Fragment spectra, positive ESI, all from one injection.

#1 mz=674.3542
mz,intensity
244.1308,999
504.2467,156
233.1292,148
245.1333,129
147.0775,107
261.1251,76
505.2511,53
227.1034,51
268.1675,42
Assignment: [M+H]+ of C32H47N7O9; a weak lead is CC(N)C(=O)NC(C(=O)N1CCCC1C(=O)NC(Cc1ccc(O)cc1)C(=O)N1CCCC1C(=O)NC(CCC(N)=O)C(=O)O)C(C)C or something close to it. RT 176 s.
Possible structures for C32H47N7O9 [M+H]+ (probability): CC(N)C(=O)NC(C(=O)N1CCCC1C(=O)NC(Cc1ccc(O)cc1)C(=O)N1CCCC1C(=O)NC(CCC(N)=O)C(=O)O)C(C)C: 0.50; something else: 0.50
Peaks: 233.1292 C13H17N2O2+; 147.0775 C5H11N2O3+

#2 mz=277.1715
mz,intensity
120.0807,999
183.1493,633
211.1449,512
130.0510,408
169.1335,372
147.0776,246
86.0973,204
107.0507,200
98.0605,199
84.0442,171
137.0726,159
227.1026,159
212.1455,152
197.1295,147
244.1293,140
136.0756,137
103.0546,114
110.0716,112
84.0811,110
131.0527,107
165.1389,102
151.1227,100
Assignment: Low-mass fragments fit 86.0973 C5H12N+, 84.0811 C5H10N+. No formula scored well. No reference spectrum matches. RT 179 s.

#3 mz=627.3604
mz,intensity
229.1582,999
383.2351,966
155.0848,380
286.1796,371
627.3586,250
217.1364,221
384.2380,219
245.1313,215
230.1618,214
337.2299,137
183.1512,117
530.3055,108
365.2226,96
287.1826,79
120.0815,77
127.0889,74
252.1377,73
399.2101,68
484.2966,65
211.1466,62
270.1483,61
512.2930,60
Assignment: No formula scored well. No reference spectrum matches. RT 219 s.

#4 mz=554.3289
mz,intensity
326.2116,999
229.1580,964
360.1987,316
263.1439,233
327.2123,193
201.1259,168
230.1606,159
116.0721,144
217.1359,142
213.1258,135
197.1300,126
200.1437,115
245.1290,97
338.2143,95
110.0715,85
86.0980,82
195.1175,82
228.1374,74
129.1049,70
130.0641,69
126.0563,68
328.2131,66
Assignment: Low-mass fragments fit 116.0721 C5H10NO2+, 86.0980 C5H12N+. No formula scored well. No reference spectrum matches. RT 221 s.

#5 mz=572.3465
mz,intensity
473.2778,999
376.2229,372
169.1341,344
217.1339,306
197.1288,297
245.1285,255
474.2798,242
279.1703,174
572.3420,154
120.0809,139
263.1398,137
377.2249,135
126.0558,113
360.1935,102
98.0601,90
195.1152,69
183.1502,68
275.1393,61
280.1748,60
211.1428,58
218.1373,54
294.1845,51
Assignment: [M+H]+ of C30H45N5O6; a weak lead is CC(C)CC(NC(=O)C(Cc1ccccc1)NC(=O)C1CCCN1C(=O)C1CCCN1C(=O)C(N)C(C)C)C(=O)O or something close to it. RT 235 s.
Possible structures for C30H45N5O6 [M+H]+ (probability): CC(C)CC(NC(=O)C(Cc1ccccc1)NC(=O)C1CCCN1C(=O)C1CCCN1C(=O)C(N)C(C)C)C(=O)O: 0.54; CCC(C)C(NC(=O)C(Cc1ccccc1)NC(=O)C1CCCN1C(=O)C1CCCN1C(=O)C(N)C(C)C)C(=O)O (in silico): 0.05; something else: 0.41
Peaks: 572.3420 precursor; 473.2778 C25H37N4O5+ (loss of C5H9NO); 360.1935 C19H26N3O4+; 279.1703 C15H23N2O3+; 275.1393 C15H19N2O3+; 263.1398 C14H19N2O3+; 245.1285 C14H17N2O2+; 217.1339 C13H17N2O+; 197.1288 C10H17N2O2+; 183.1502 C10H19N2O+; 169.1341 C9H17N2O+; 126.0558 C6H8NO2+; 120.0809 C8H10N+; 98.0601 C5H8NO+

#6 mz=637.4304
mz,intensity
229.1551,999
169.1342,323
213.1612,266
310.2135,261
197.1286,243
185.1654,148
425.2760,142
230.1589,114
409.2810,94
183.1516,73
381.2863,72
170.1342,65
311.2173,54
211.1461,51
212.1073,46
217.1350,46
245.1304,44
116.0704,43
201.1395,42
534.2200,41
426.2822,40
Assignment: Likely formula C32H56N6O7 ([M+H]+, ion C32H57N6O7+). RT 237 s.
Peaks: 229.1551 C11H21N2O3+; 217.1350 C13H17N2O+; 213.1612 C11H21N2O2+; 212.1073 C14H14NO+; 201.1395 C13H17N2+; 197.1286 C10H17N2O2+; 185.1654 C10H21N2O+; 169.1342 C9H17N2O+; 116.0704 C5H10NO2+

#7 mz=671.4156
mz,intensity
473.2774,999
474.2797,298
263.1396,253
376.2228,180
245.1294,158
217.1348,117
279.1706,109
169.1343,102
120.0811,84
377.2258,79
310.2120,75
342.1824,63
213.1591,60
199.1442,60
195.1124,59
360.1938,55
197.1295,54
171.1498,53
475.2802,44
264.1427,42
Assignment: [M+H]+ of C35H54N6O7; a weak lead is CC(C)CC(NC(=O)C(Cc1ccccc1)NC(=O)C1CCCN1C(=O)C1CCCN1C(=O)C(NC(=O)C(N)C(C)C)C(C)C)C(=O)O or something close to it. RT 247 s.
Possible structures for C35H54N6O7 [M+H]+ (probability): CC(C)CC(NC(=O)C(Cc1ccccc1)NC(=O)C1CCCN1C(=O)C1CCCN1C(=O)C(NC(=O)C(N)C(C)C)C(C)C)C(=O)O: 0.57; CCC(C)C(NC(=O)C(Cc1ccccc1)NC(=O)C1CCCN1C(=O)C1CCCN1C(=O)C(NC(=O)C(N)C(C)C)C(C)C)C(=O)O (in silico): 0.05; something else: 0.38
Peaks: 279.1706 C15H23N2O3+; 263.1396 C14H19N2O3+; 245.1294 C14H17N2O2+; 217.1348 C13H17N2O+; 213.1591 C11H21N2O2+; 199.1442 C10H19N2O2+; 197.1295 C10H17N2O2+; 195.1124 C10H15N2O2+; 171.1498 C9H19N2O+; 169.1343 C9H17N2O+; 120.0811 C8H10N+

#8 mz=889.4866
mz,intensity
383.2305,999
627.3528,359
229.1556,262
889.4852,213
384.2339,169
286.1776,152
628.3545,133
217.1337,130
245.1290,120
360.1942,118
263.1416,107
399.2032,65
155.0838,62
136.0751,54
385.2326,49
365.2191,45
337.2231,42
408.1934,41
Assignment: [M+H]+ of C46H64N8O10; a weak lead is CCC(C)C(NC(=O)C1CCCN1C(=O)CNC(=O)C1CCCN1C(=O)C(Cc1ccccc1)NC(=O)C1CCCN1C(=O)C(Cc1ccc(O)cc1)NC(=O)C(N)C(C)C)C(=O)O or something close to it. Likely class: Carboxylic acids and derivatives. RT 249 s.
Possible structures for C46H64N8O10 [M+H]+ (probability): CCC(C)C(NC(=O)C1CCCN1C(=O)CNC(=O)C1CCCN1C(=O)C(Cc1ccccc1)NC(=O)C1CCCN1C(=O)C(Cc1ccc(O)cc1)NC(=O)C(N)C(C)C)C(=O)O: 0.38; something else: 0.62
Peaks: 889.4852 precursor; 229.1556 C11H21N2O3+; 217.1337 C13H17N2O+; 155.0838 C12H11+; 136.0751 C8H10NO+

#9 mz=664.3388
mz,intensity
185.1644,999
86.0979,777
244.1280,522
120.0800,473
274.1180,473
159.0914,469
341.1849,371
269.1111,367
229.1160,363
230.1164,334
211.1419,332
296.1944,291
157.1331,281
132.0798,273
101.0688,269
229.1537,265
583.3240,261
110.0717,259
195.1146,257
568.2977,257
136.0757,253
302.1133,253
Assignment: Low-mass fragments fit 86.0979 C5H12N+. No formula scored well. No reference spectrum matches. RT 265 s.

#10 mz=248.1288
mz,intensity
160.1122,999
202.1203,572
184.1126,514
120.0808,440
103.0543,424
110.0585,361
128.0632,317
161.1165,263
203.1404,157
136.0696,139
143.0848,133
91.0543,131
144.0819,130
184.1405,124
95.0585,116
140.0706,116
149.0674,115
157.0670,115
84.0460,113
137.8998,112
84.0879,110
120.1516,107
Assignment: Tentative composition C14H18NO3+. RT 268 s.
Peaks: 184.1126 C13H14N+ (loss of CH2O2 + H2O); 160.1122 C11H14N+ (loss of C3H4O3); 144.0819 C10H10N+ (loss of C4H8O3); 143.0848 C11H11+ (loss of C3H7NO3); 140.0706 C7H10NO2+ (loss of C7H8O); 120.0808 C8H10N+ (loss of C6H8O3); 110.0585 C6H8NO+ (loss of C8H10O2); 103.0543 C8H7+ (loss of C6H11NO3); 91.0543 C7H7+ (loss of C7H11NO3); 84.0460 C4H6NO+ (loss of C10H12O2)

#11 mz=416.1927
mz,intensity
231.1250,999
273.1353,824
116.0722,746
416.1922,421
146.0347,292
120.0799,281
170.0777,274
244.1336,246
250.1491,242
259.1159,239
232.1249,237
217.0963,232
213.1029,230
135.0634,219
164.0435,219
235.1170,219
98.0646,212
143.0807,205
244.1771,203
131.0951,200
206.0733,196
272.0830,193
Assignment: Low-mass fragments fit 116.0722 C5H10NO2+. No formula scored well. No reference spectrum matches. RT 269 s.

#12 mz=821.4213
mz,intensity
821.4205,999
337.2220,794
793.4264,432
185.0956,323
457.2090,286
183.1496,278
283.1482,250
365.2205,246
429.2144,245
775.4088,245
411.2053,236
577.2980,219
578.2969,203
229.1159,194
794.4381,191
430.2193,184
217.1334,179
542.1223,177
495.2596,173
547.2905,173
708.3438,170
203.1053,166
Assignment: Likely formula C41H56N8O10 ([M+H]+, ion C41H57N8O10+). This scan alone may not settle the call. RT 272 s.
Peaks: 821.4205 precursor; 793.4264 C40H57N8O9+ (loss of CO); 775.4088 C40H55N8O8+ (loss of CH2O2); 542.1223 C22H20N7O10+; 217.1334 C13H17N2O+; 185.0956 C13H13O+; 183.1496 C10H19N2O+

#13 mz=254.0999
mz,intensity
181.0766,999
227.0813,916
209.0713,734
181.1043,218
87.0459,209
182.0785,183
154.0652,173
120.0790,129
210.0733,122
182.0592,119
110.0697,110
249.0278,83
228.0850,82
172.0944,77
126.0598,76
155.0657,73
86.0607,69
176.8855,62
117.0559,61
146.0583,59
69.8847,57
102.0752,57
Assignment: Low-mass fragments fit 87.0459 C4H7O2+, 86.0607 C4H8NO+. No formula scored well. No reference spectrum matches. RT 286 s.

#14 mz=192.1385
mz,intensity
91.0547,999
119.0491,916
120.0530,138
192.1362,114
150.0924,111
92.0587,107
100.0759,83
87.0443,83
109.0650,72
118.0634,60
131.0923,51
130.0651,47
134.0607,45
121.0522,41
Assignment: [M+H]+ of C12H17NO; best candidate, uncertain: DEET, CCN(CC)C(=O)c1cccc(C)c1. Likely class: Benzene and substituted derivatives. RT 290 s.
Possible structures for C12H17NO [M+H]+ (probability): DEET, CCN(CC)C(=O)c1cccc(C)c1: 0.69; something else: 0.31
Peaks: 192.1362 precursor; 150.0924 C9H12NO+ (loss of C3H6); 134.0607 C8H8NO+ (loss of C4H10); 130.0651 C9H8N+ (loss of C3H10O); 119.0491 C8H7O+ (loss of C4H11N); 118.0634 C8H8N+ (loss of C4H10O); 109.0650 C7H9O+ (loss of C5H9N); 100.0759 C5H10NO+ (loss of C7H8); 91.0547 C7H7+ (loss of C5H11NO)

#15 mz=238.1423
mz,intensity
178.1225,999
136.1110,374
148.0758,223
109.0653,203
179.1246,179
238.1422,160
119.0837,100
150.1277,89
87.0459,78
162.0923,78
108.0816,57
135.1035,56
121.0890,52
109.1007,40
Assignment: Likely formula C13H19NO3 ([M+H]+, ion C13H20NO3+). RT 304 s.
Peaks: 238.1422 precursor; 178.1225 C11H16NO+ (loss of C2H4O2); 162.0923 C10H12NO+ (loss of C3H8O2); 150.1277 C10H16N+ (loss of C3H4O3); 148.0758 C9H10NO+ (loss of C4H10O2); 136.1110 C9H14N+ (loss of C4H6O3); 135.1035 C6H15O3+ (loss of C7H5N); 119.0837 C9H11+ (loss of C4H9NO3); 109.1007 C8H13+ (loss of C5H7NO3); 109.0653 C7H9O+ (loss of C6H11NO2); 108.0816 C7H10N+ (loss of C6H10O3); 87.0459 C4H7O2+ (loss of C9H13NO)

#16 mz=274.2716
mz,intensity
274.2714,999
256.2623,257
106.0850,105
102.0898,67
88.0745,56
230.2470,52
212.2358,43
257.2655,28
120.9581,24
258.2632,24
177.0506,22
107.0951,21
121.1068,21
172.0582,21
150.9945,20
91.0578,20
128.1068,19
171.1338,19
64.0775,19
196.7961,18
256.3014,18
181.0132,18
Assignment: Tentative composition C16H36NO2+. RT 318 s.
Possible structures (probability): Palmitic acid, CCCCCCCCCCCCCCCC(=O)O as [M+NH4]+: 0.25; Lauryldiethanolamine, CCCCCCCCCCCCN(CCO)CCO as [M+H]+: 0.11; something else: 0.64
Peaks: 274.2714 precursor; 256.2623 C16H34NO+ (loss of H2O); 230.2470 C14H32NO+ (loss of C2H4O); 212.2358 C14H30N+ (loss of C2H6O2); 128.1068 C7H14NO+ (loss of C9H22O); 106.0850 C4H12NO2+ (loss of C12H24); 102.0898 C5H12NO+ (loss of C11H24O); 88.0745 C4H10NO+ (loss of C12H26O)

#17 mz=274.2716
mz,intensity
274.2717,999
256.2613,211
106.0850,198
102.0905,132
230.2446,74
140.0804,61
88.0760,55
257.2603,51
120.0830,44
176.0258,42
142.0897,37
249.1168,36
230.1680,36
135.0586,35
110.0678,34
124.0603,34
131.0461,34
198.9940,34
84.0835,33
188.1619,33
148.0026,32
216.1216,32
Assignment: Tentative composition C16H36NO2+. RT 319 s.

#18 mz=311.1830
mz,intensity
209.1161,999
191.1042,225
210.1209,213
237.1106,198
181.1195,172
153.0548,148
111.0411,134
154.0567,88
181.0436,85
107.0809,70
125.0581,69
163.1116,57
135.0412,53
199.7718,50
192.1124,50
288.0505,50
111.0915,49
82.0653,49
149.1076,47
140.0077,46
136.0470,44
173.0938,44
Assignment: Likely formula C17H26O5 ([M+H]+, ion C17H27O5+). This scan alone may not settle the call. RT 335 s.
Possible structures for C17H26O5 [M+H]+ (probability): COCCCOc1cc(CC(C(=O)O)C(C)C)ccc1OC: 0.21; COc1cc(OCCC(OC)OC)cc2c1CCC(C)(C)O2: 0.03; something else: 0.76
Peaks: 237.1106 C13H17O4+ (loss of C4H10O); 209.1161 C12H17O3+ (loss of C5H10O2); 163.1116 C11H15O+ (loss of C6H12O4); 153.0548 C8H9O3+ (loss of C9H18O2); 125.0581 C7H9O2+ (loss of C10H18O3)

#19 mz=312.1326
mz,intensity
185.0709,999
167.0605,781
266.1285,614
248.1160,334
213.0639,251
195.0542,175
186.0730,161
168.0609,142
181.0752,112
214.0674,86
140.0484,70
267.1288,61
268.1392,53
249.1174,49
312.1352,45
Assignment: [M+H]+ of C17H17N3O3; best candidate, uncertain: CC(C)C(NC(=O)c1cc2c(cn1)[nH]c1ccccc12)C(=O)O. RT 343 s.
Possible structures for C17H17N3O3 [M+H]+ (probability): CC(C)C(NC(=O)c1cc2c(cn1)[nH]c1ccccc12)C(=O)O: 0.56; CC(C)C(NC(=O)c1nccc2c1[nH]c1ccccc12)C(=O)O (in silico): 0.05; something else: 0.39
Peaks: 312.1352 precursor; 266.1285 C16H16N3O+ (loss of CH2O2); 213.0639 C12H9N2O2+ (loss of C5H9NO); 195.0542 C12H7N2O+ (loss of C5H11NO2); 185.0709 C11H9N2O+ (loss of C6H9NO2); 181.0752 C12H9N2+ (loss of C5H9NO3); 167.0605 C11H7N2+ (loss of C6H11NO3); 140.0484 C10H6N+ (loss of C7H12N2O3)

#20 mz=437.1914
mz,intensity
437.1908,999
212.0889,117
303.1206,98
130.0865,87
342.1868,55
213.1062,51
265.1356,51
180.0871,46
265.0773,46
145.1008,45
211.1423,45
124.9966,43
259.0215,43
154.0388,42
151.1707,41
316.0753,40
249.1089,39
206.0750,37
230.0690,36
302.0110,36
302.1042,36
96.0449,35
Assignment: Tentative composition C24H30NaO6+. This ion alone may not settle the call. RT 354 s.

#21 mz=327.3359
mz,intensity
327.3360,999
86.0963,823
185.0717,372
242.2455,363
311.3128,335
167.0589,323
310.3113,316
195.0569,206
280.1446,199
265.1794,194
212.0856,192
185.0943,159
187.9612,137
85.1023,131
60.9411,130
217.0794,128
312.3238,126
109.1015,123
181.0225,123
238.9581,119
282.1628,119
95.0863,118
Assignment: Composition C20H43N2O+; not identified further. This scan alone may not settle the call. Much of the strong signal is not assigned to this ion. RT 369 s.

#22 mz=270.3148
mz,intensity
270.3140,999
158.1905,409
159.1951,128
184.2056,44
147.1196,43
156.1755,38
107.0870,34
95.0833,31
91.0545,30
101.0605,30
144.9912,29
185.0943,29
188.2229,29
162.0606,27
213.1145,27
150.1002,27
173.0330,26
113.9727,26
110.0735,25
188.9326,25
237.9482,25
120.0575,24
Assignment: Tentative composition C18H40N+. RT 370 s.
Peaks: 270.3140 precursor; 184.2056 C12H26N+ (loss of C6H14); 158.1905 C10H24N+ (loss of C8H16); 156.1755 C10H22N+ (loss of C8H18)

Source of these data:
Source given for the study: environmental samples
Acquired on: maXis
Study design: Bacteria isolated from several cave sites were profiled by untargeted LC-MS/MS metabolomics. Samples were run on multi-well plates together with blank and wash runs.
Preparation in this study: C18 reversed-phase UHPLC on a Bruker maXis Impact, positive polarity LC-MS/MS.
Material: bacterial isolate
Setting: cave
Title: Cave Bacteria Metabolic Profiling
Accession: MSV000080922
